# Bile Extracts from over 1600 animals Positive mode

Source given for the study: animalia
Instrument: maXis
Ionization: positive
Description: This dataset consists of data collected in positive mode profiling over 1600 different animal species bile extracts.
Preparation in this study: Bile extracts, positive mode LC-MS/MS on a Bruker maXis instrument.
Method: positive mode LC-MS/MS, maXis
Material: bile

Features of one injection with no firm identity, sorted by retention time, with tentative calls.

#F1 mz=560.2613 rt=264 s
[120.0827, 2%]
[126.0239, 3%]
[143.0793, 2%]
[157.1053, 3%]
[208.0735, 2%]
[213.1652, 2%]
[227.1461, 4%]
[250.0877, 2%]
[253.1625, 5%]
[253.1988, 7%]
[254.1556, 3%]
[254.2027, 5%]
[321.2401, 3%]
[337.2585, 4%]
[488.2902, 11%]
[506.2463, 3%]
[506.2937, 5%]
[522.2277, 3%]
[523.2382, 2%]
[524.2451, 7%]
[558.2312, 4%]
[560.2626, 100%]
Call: Precursor loses 2 H2O to 524.2451.

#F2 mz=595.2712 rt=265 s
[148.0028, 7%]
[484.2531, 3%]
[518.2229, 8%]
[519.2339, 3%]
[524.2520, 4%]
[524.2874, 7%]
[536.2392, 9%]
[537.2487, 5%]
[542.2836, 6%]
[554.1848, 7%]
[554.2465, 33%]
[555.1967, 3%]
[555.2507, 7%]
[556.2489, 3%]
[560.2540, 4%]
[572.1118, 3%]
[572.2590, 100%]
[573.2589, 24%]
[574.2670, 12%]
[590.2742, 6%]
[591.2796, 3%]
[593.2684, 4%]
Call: Best ion formula, uncertain: C29H48KO8S+. This ion alone may not settle the call. Much of the strong signal is not assigned to this ion.

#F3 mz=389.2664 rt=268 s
[145.1021, 26%] C11H13+
[147.1205, 29%]
[157.1007, 14%] C12H13+
[159.1198, 31%]
[171.1192, 26%]
[183.1135, 27%]
[185.1362, 21%]
[197.1326, 16%] C15H17+ (loss of C9H20O4)
[211.1508, 48%] C16H19+ (loss of C8H18O4)
[212.1505, 20%]
[227.1414, 21%]
[237.1628, 16%]
[243.1379, 21%] C16H19O2+ (loss of C8H18O2)
[245.1529, 17%] C16H21O2+ (loss of C8H16O2)
[252.1881, 17%]
[253.1954, 64%] C19H25+ (loss of C5H12O4)
[254.1980, 25%]
[257.1558, 14%] C17H21O2+ (loss of C7H16O2)
[271.1737, 18%]
[335.2372, 22%] C24H31O+ (loss of 3 H2O)
[353.2464, 100%] C24H33O2+ (loss of 2 H2O)
[371.2466, 24%]
Call: The ion is C24H37O4+. This scan alone may not settle the call.
Candidates, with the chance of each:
- 3alpha,12alpha-Dihydroxy-5beta-chola-7,14-dien-24-oic Acid, CC(CCC(=O)O)C1CC=C2C3=CCC4CC(O)CCC4(C)C3CC(O)C21C as [M+H]+ (0.06)
- 7-Ketodeoxycholic acid, CC(CCC(=O)O)C1CCC2C3C(=O)CC4CC(O)CCC4(C)C3CC(O)C12C as [M+H-H2O]+ (0.04)
- none of these (0.90)

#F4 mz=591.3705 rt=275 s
[126.0207, 19%]
[148.0057, 73%] C4H6NO3S+
[173.1350, 23%]
[236.0607, 30%] C8H14NO5S+
[253.1937, 60%] C14H25N2O2+
[254.1743, 25%] C14H24NO3+
[255.2127, 16%] C19H27+
[319.2392, 23%] C19H31N2O2+
[321.2414, 19%]
[375.2690, 17%] C19H39N2O3S+
[415.2475, 34%]
[451.2798, 19%]
[500.2793, 40%]
[502.2986, 44%] C29H44NO4S+ (loss of H11NO4)
[518.2860, 27%]
[520.3137, 87%] C29H46NO5S+ (loss of H9NO3)
[521.3090, 30%] C28H45N2O5S+ (loss of CH10O3)
[522.2690, 26%]
[540.2739, 100%]
[541.2661, 23%]
[558.2881, 43%]
[576.2836, 21%]
Call: Best ion formula, uncertain: C29H55N2O8S+. This ion alone may not settle the call.

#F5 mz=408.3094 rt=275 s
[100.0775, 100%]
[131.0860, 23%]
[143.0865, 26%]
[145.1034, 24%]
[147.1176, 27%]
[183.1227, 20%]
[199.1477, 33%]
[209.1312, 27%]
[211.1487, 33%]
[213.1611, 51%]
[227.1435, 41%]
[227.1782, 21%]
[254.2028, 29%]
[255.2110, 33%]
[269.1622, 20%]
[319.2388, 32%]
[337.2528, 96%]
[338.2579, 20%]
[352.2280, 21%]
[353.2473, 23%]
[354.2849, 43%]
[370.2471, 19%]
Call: Tentatively CC(CCC(N)=O)C1CCC2C3C(O)CC4CC(O)CCC4(C)C3CC(O)C12C or a related isomer (C24H41NO4, [M+H]+). Much of the strong signal is not assigned to this ion.

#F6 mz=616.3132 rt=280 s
[126.0232, 18%] C2H8NO3S+
[147.1200, 3%]
[199.1514, 4%] C12H23S+
[208.0644, 100%] C7H14NO4S+
[209.0652, 4%]
[209.1379, 7%]
[210.0598, 5%] C10H12NO2S+
[213.1659, 16%] C16H21+
[227.1446, 8%] C16H19O+
[241.1976, 3%]
[253.1912, 3%]
[254.2037, 4%]
[255.2106, 4%]
[319.2444, 8%]
[320.2419, 3%]
[337.2506, 58%]
[338.2533, 15%]
[339.2615, 3%]
[355.2671, 3%]
[462.2643, 24%] C29H36NO4+ (loss of CH14O6S)
[463.2706, 7%]
[464.2502, 3%]
Call: Best ion formula, uncertain: C30H50NO10S+. This scan alone may not settle the call.
Candidates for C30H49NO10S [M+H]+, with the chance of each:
- CC(CCC(=O)NCCS(=O)(=O)O)C1CCC2C3C(O)CC4CC(OC(=O)CCC(=O)O)CCC4(C)C3CC(O)C12C (in silico) (0.10)
- none of these (0.90)

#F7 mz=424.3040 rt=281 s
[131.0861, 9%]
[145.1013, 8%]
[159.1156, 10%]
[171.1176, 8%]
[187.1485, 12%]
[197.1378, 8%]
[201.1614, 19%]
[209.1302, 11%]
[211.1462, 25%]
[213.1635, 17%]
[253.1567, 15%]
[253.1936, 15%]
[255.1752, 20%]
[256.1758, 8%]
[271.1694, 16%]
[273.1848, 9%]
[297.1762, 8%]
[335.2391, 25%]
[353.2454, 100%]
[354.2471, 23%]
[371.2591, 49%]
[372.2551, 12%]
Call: The ion is C24H42NO5+.

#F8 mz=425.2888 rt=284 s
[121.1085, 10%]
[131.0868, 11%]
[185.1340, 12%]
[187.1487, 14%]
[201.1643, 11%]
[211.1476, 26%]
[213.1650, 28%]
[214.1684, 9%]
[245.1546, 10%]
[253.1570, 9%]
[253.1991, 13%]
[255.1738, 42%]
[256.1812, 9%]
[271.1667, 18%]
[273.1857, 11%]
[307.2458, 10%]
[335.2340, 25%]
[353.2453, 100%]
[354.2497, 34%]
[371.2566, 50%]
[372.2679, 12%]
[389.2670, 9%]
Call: Ion C24H41O6+, likely [M+H]+ of C24H40O6; structure open.
